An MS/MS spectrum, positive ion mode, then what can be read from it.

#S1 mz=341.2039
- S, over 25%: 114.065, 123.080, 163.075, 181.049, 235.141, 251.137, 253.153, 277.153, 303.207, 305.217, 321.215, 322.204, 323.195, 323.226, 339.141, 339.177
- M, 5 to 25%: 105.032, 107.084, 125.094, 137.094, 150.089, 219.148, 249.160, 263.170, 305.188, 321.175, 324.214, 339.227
Ranked ion formulas (unconfirmed): C17H29N2O5+ 0.35. It comes off at 181 s.

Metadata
Source: Homo sapiens
MS platform: impact
Clinical group: healthy
Material: feces
Method: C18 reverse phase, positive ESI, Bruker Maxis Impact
Extract: methanol-water (1:1)
Title: SEED Grants - - Fecal
Keywords: GNPS, SEED Grants, Metabolomics, Fecal
Accession: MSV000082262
